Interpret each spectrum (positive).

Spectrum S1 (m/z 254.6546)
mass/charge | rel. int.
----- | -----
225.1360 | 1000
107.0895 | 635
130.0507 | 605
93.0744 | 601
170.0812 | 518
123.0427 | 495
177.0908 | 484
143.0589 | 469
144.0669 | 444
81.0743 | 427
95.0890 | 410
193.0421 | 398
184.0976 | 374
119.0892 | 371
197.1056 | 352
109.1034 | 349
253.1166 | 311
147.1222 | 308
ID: No confident formula. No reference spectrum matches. Eluted at 363 s.

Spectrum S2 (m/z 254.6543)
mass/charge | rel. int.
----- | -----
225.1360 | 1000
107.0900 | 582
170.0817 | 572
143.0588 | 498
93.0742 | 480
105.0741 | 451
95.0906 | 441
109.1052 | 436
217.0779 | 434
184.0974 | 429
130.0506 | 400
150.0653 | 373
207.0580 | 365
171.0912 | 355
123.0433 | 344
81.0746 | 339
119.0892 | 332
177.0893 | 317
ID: No confident formula. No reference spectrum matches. Eluted at 367 s.

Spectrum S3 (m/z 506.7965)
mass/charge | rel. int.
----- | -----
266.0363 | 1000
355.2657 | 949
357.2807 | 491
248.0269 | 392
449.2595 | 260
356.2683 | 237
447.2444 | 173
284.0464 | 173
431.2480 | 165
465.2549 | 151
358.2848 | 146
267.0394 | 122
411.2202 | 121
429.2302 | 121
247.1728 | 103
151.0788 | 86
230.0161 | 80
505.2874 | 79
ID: No confident formula. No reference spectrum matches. Eluted at 374 s.

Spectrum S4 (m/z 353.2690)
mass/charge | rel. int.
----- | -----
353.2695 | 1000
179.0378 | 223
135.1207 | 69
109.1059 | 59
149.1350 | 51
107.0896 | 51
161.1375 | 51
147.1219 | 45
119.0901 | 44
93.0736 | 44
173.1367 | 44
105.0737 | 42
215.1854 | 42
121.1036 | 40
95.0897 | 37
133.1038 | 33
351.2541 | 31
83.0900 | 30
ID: Ion formula probably C21H37O4+. A better scan would help confirm this. Eluted at 380 s.

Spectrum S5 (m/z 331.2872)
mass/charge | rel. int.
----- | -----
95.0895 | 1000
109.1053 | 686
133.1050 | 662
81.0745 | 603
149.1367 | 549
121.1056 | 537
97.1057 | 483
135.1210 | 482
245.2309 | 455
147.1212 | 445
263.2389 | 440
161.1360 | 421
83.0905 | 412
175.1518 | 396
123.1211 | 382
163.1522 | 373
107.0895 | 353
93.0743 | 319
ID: Likely formula C19H38O4 ([M+H]+, ion C19H39O4+). Some main peaks are unassigned, so the spectrum may be mixed. Eluted at 381 s.

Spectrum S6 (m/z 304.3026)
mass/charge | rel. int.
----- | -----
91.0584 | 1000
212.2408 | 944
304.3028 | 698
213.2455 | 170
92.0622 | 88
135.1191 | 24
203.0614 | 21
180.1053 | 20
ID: Composition C21H38N+; not identified further. A better scan would help confirm this. Some main peaks are unassigned, so the spectrum may be mixed. Eluted at 387 s.

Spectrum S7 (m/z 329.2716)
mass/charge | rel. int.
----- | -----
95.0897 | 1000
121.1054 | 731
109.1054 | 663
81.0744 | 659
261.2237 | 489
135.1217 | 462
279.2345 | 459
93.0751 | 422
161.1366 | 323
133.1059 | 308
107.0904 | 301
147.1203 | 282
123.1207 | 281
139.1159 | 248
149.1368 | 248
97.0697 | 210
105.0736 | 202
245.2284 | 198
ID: Composition C19H37O4+; not identified further. Some main peaks are unassigned, so the spectrum may be mixed. Eluted at 393 s.

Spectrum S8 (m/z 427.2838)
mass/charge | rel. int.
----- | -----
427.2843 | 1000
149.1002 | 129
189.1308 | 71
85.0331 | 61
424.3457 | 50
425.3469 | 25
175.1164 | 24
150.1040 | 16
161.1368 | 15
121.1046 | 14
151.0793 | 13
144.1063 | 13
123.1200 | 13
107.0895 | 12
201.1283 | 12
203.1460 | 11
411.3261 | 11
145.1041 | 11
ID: Ion formula probably C25H40NaO4+. Another ion of the same compound would help confirm this. Eluted at 400 s.

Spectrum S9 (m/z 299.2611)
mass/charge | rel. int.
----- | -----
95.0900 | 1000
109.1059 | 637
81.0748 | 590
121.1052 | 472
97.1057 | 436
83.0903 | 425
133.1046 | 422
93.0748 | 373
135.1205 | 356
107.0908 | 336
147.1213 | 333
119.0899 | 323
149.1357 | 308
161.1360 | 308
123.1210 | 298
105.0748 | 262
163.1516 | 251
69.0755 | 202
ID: Composition C18H35O3+; not identified further. A better scan would help confirm this. Some main peaks are unassigned, so the spectrum may be mixed. Eluted at 403 s.

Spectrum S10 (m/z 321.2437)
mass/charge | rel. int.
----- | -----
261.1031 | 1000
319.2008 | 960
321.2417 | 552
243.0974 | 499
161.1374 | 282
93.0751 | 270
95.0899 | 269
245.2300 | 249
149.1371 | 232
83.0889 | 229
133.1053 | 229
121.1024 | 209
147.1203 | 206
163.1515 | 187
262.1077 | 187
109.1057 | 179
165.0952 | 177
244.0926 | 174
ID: No confident formula. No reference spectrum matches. Eluted at 409 s.

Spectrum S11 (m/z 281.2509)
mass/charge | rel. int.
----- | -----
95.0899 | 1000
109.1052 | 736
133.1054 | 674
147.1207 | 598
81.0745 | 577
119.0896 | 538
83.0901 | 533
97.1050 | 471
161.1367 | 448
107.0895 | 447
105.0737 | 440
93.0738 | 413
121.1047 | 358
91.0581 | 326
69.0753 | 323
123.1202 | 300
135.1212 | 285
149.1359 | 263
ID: Ion formula probably C18H33O2+. A better scan would help confirm this. Some main peaks are unassigned, so the spectrum may be mixed. Eluted at 409 s.

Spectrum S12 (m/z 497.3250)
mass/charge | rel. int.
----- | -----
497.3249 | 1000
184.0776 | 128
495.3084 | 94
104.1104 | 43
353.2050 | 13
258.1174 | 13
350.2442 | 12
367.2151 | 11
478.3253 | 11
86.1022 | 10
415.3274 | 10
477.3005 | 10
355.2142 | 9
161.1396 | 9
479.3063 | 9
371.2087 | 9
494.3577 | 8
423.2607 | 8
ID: Ion formula probably C29H46NaO5+. A better scan would help confirm this. Eluted at 415 s.

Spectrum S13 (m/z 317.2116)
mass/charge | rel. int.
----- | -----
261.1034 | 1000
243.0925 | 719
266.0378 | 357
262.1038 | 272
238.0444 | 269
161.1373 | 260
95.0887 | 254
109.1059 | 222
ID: Ion formula probably C20H29O3+. A better scan would help confirm this. Some main peaks are unassigned, so the spectrum may be mixed. Eluted at 417 s.

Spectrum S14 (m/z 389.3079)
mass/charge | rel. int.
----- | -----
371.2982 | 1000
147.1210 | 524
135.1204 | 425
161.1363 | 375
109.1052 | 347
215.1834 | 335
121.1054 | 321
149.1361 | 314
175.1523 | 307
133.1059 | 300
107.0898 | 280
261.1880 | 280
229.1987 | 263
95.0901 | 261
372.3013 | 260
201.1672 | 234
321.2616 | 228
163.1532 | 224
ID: Composition C25H41O3+; not identified further. A better scan would help confirm this. Some main peaks are unassigned, so the spectrum may be mixed. Eluted at 418 s.

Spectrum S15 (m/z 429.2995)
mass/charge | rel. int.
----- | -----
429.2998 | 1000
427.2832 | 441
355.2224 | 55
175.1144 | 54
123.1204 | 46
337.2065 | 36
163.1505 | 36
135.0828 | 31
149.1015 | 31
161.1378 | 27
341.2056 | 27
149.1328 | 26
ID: Ion formula probably C25H42NaO4+. A better scan would help confirm this. Eluted at 420 s.

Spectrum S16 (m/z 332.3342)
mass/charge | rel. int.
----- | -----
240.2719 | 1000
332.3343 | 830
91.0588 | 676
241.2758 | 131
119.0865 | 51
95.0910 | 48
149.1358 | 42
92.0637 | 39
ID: Likely Benzyl-dimethyl-tetradecylammonium, CCCCCCCCCCCCCC[N+](C)(C)Cc1ccccc1 or a close isomer (C23H42N, [M]+). Class: Benzene and substituted derivatives. A better scan would help confirm this. Confidence 0.90. Eluted at 423 s.
Assigned peaks: 119.0865 = C9H11+ | 240.2719 = C16H34N+ | 332.3343 = precursor
Ranked candidates for C23H42N [M]+: 90% Benzyl-dimethyl-tetradecylammonium, CCCCCCCCCCCCCC[N+](C)(C)Cc1ccccc1 | 10% something else

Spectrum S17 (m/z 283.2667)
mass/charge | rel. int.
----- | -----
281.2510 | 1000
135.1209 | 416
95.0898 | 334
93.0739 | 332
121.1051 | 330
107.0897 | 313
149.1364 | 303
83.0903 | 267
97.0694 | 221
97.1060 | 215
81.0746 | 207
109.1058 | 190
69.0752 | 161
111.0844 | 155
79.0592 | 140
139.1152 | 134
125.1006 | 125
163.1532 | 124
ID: Ion formula probably C18H35O2+. Some main peaks are unassigned, so the spectrum may be mixed. Eluted at 431 s.

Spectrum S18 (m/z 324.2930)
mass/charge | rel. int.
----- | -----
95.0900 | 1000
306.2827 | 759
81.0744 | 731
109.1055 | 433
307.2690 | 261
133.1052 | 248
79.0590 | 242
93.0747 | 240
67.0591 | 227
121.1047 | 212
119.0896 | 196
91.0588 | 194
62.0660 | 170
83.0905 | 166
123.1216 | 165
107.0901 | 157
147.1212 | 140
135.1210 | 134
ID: Composition C20H38NO2+; not identified further. A better scan would help confirm this. Some main peaks are unassigned, so the spectrum may be mixed. Eluted at 434 s.

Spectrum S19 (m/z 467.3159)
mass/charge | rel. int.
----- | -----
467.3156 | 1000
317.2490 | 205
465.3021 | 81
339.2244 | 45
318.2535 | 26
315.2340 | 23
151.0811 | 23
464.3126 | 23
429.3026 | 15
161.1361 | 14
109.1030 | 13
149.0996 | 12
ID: Ion formula probably C28H44NaO4+. A better scan would help confirm this. Confidence 0.81. Eluted at 434 s.
Assigned peaks: 109.1030 = C8H13+ | 467.3156 = precursor

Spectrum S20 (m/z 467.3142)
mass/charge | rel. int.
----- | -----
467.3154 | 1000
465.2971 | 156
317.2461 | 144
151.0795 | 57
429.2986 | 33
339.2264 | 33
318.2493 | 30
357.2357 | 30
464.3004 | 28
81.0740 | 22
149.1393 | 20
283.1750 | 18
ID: Ion formula probably C28H44NaO4+. A better scan would help confirm this. Eluted at 436 s.

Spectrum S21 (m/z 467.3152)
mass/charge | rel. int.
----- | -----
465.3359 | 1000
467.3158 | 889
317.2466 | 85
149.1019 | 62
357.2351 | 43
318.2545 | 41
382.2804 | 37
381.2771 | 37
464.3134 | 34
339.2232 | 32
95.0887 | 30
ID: Ion formula probably C28H44NaO4+. A better scan would help confirm this. Eluted at 439 s.

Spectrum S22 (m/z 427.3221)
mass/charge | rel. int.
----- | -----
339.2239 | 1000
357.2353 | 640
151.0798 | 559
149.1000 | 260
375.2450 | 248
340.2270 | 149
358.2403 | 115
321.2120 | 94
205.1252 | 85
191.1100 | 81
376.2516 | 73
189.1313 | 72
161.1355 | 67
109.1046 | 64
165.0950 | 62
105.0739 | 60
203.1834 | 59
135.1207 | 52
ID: Ion formula probably C28H43O3+. Some main peaks are unassigned, so the spectrum may be mixed. Eluted at 440 s.

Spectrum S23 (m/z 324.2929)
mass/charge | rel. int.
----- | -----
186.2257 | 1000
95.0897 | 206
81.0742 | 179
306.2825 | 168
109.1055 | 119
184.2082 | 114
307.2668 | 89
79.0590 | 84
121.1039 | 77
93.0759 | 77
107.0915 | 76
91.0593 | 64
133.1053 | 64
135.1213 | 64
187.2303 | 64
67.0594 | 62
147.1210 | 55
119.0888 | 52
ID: Composition C20H38NO2+; not identified further. Some main peaks are unassigned, so the spectrum may be mixed. Eluted at 444 s.

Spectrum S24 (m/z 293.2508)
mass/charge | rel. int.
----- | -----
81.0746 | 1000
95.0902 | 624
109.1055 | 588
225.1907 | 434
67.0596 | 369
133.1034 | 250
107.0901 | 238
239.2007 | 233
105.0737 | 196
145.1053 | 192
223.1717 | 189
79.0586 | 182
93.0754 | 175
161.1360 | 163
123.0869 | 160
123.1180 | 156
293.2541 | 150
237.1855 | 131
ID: Composition C19H33O2+; not identified further. A better scan would help confirm this. Some main peaks are unassigned, so the spectrum may be mixed. Eluted at 446 s.

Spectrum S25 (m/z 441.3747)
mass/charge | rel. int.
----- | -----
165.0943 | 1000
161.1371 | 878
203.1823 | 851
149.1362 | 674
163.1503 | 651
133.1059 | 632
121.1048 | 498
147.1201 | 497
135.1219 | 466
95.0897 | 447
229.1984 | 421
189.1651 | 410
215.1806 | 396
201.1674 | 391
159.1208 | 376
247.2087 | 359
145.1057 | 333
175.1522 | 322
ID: Composition C30H49O2+; not identified further. A better scan would help confirm this. Some main peaks are unassigned, so the spectrum may be mixed. Eluted at 458 s.

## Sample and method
Organism or sample type: Mus musculus
MS platform: impact
Study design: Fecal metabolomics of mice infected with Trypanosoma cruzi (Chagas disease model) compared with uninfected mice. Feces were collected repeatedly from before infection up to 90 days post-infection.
Sample: time: day 21 post-infection; extract: 50% methanol; material: feces; treatment: Trypanosoma cruzi infection (CL+Luc); health: Chagas disease (infected); method: LC-MS C18 positive ESI, maXis Impact; infection phase: post; latitude and longitude as deposited: 32.84 N, 117.26 W
